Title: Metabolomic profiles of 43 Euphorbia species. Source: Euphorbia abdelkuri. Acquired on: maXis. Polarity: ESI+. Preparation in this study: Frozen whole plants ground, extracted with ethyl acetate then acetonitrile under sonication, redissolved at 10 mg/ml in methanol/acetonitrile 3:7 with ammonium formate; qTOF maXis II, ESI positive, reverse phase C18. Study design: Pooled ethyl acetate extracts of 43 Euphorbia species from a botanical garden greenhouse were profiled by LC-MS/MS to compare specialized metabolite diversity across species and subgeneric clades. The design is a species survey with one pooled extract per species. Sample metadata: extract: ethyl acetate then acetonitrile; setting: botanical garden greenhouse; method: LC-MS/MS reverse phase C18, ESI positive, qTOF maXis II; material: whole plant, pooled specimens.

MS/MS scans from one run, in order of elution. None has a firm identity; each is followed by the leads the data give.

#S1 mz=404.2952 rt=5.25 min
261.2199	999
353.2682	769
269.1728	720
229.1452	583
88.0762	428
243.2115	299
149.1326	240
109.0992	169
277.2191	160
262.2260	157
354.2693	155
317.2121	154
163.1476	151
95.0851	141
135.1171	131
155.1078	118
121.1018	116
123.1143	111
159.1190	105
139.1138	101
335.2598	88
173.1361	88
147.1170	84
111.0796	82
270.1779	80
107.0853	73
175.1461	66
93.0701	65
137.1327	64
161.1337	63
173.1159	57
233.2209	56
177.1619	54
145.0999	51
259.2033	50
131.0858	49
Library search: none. No formula scored well. Small ions: 163.1476 C12H19+, 145.0999 C11H13+, 111.0796 C7H11O+, 107.0853 C8H11+, 95.0851 C7H11+.

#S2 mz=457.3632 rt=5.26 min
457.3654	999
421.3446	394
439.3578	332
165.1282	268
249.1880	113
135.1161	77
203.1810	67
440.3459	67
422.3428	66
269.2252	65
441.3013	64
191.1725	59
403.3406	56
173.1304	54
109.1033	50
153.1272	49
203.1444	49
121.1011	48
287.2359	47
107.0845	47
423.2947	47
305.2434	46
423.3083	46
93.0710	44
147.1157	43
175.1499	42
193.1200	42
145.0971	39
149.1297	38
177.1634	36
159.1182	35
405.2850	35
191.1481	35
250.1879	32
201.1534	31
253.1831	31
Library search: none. No formula scored well. Small ions: 147.1157 C11H15+, 135.1161 C10H15+, 107.0845 C8H11+.

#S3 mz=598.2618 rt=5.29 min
124.0393	999 <C6H6NO2+>
106.0282	556 <C6H4NO+>
177.0894	322 <C11H13O2+>
313.1794	301 <C23H23N+•>
267.1754	295
135.0809	242
295.1592	238
295.1819	210
317.2094	193 <C20H29O3+>
598.2649	192 <precursor>
415.2198	168
285.1893	153
161.1022	151
318.2167	147 <C20H30O3+•>
538.2538	143 <C31H38O8+•>
133.1002	135 <C10H13+>
166.0565	129
237.1308	129 <C10H21O6+>
229.1482	122
189.1294	121
249.1627	119 <C19H21+>
277.1575	118 <C20H21O+>
496.2378	116
157.1013	115
209.1265	112
314.1935	111 <C16H28NO5+>
197.1271	109
143.0887	107
355.1924	106 <C15H31O9+>
395.2159	96
294.1503	94
109.0653	93
373.1964	93
227.1465	92
163.0776	90
185.0956	90 <C13H13O+>
Tentative composition C32H40NO10+.
Candidates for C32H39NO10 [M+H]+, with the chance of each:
CC(=O)OC1C(C)=CC23OC2(CC(C)C3OC(C)=O)C(=O)C(C)C(OC(C)=O)C2C(C1OC(=O)c1cccnc1)C2(C)C 0.12
CC(=O)OC1C2C(OC(=O)c3cccnc3)C(C)(OC(C)=O)CC2(OC(C)=O)C(=O)C(C)=CC2C(CCC13CO3)C2(C)C 0.05
none of these 0.83

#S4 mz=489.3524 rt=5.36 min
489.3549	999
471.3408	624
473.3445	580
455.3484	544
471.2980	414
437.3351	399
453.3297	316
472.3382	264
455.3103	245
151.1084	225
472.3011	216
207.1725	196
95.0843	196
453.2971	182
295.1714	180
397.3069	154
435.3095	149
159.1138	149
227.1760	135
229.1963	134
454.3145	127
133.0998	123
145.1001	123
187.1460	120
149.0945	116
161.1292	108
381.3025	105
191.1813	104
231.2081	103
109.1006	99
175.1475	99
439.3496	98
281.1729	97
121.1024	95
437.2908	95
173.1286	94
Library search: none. No formula scored well. Precursor loses H2O to 471.3408, H2O + NH3 to 454.3145, 2 H2O to 453.3297. Small ions: 145.1001 C11H13+, 133.0998 C10H13+, 109.1006 C8H13+, 95.0843 C7H11+.

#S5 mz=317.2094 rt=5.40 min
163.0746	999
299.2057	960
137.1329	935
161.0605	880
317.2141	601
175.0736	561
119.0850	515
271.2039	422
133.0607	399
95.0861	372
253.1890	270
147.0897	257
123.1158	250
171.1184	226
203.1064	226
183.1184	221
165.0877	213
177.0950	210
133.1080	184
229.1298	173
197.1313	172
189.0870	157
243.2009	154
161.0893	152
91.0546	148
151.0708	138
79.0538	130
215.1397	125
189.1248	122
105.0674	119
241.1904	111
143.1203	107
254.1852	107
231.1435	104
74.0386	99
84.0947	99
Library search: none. No formula scored well. Precursor loses CH2O2 to 271.2039. Small ions: 123.1158 C9H15+, 119.0850 C9H11+, 79.0538 C6H7+.

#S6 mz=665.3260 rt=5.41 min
317.2099	999 <C20H29O3+>
318.2123	301
311.1545	181
267.1740	143
313.1792	128 <C20H25O3+>
331.1799	125
119.0500	120
269.1789	110
277.1577	110 <C20H21O+>
217.0807	95 <C8H13N2O5+>
231.1362	87 <C15H19O2+>
317.9071	87
151.1101	86 <C10H15O+>
192.1119	81
107.0898	79
109.1091	79
131.1028	78
334.2386	78
223.1402	69
85.0634	68 <C5H9O+>
208.1034	66
293.1615	66 <C19H21N2O+>
193.0551	65
330.2095	65
140.0712	64
147.1170	64
305.0080	61
329.0798	61
147.0904	60 <C9H11N2+>
229.1245	59
185.1228	58
112.9611	57
161.0881	57
259.2161	57 <C17H27N2+>
300.1497	57
329.1664	57
Tentative composition C33H49N2O12+. This ion alone may not settle the call.

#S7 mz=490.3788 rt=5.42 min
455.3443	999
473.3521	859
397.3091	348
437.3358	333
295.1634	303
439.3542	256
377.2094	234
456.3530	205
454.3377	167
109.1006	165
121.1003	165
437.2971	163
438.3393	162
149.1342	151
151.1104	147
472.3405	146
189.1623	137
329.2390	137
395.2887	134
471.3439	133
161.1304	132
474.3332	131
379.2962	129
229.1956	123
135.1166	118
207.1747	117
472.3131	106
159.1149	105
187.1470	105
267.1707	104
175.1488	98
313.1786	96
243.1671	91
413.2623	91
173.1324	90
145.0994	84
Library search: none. Ranked ion formulas (unconfirmed): C29H52N3OS+ (47% of fragment height). Precursor loses NH3 to 473.3521. Small ions: 135.1166 C10H15+, 109.1006 C8H13+.

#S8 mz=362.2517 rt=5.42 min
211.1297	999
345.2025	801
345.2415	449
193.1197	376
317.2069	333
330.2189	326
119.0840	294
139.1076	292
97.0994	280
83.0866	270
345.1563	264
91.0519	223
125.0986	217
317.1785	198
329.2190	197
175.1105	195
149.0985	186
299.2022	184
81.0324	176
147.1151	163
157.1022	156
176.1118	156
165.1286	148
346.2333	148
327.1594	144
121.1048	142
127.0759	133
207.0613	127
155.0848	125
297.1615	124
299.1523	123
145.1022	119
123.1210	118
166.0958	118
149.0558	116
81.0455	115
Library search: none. No formula scored well. Small ions: 166.0958 C8H12N3O+, 155.0848 C12H11+, 147.1151 C11H15+, 119.0840 C9H11+.

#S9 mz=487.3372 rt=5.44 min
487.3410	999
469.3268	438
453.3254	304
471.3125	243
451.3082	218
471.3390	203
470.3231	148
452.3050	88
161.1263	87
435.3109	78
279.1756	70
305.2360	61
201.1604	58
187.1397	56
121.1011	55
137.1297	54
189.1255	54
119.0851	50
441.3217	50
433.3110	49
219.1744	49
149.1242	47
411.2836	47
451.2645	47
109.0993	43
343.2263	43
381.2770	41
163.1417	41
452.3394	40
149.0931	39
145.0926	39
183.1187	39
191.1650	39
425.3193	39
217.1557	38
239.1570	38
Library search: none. No formula scored well. Precursor loses H2O to 469.3268. Small ions: 119.0851 C9H11+.

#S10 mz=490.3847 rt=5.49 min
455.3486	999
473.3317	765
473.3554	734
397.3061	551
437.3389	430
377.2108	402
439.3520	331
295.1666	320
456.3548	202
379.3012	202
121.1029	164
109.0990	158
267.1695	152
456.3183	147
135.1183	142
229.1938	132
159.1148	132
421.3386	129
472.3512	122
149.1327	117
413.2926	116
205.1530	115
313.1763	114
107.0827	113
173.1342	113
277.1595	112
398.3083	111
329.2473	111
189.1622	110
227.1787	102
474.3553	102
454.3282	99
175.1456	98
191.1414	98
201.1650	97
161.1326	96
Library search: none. No formula scored well. Precursor loses H2O + NH3 to 455.3486.

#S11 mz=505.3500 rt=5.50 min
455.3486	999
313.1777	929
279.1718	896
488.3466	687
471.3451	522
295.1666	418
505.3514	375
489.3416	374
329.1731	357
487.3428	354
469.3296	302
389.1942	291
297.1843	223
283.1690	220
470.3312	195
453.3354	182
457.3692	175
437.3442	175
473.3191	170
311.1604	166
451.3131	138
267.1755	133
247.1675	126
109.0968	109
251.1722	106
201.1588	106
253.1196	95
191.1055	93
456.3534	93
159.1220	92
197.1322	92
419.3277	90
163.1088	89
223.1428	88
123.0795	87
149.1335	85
Tentative composition C30H49O6+. This scan alone may not settle the call. Some main peaks are unassigned, so the spectrum may be mixed.

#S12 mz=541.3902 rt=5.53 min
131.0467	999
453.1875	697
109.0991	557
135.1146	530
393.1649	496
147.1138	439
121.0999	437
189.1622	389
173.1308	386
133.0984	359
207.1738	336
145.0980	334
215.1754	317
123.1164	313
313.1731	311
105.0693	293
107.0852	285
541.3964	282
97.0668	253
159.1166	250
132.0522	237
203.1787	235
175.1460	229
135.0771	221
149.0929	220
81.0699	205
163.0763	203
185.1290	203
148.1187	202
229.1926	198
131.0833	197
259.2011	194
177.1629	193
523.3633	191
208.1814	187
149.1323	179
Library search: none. No formula scored well. Small ions: 173.1308 C13H17+, 123.1164 C9H15+, 107.0852 C8H11+, 105.0693 C8H9+, 81.0699 C6H9+.

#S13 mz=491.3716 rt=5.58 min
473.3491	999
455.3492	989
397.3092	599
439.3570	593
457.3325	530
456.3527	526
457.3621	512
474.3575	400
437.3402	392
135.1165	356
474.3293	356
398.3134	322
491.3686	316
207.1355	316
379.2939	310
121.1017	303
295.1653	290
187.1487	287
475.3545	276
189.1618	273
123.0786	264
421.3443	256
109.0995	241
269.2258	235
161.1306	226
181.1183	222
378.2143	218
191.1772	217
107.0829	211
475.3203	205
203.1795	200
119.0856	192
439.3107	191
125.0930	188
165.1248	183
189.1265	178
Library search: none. No formula scored well. Precursor loses 2 H2O to 455.3492, 3 H2O to 437.3402. Small ions: 135.1165 C10H15+.

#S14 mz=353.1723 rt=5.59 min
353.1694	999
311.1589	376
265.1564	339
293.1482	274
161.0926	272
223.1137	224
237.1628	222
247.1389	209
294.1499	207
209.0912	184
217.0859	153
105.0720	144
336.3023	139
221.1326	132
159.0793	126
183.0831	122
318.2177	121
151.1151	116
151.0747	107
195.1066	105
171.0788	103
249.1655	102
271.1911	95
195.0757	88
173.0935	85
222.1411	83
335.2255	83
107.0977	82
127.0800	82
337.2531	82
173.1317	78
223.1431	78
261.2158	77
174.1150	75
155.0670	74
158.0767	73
Tentative composition C20H26NaO4+. This ion alone may not settle the call.

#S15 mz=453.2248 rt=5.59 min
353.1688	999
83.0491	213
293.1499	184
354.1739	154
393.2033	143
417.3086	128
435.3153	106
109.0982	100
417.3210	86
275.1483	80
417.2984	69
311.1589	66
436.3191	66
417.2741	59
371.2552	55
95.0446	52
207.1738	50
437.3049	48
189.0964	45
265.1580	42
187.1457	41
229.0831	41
Tentative composition C27H33O6+. Some main peaks are unassigned, so the spectrum may be mixed.

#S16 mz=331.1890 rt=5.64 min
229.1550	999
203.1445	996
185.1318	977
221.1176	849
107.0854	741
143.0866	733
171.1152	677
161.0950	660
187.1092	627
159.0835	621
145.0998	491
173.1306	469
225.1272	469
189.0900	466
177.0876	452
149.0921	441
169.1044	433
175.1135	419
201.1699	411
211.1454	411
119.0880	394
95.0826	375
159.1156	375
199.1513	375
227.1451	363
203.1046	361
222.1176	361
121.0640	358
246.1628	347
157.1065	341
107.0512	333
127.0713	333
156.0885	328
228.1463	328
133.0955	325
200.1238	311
Tentative composition C20H27O4+.
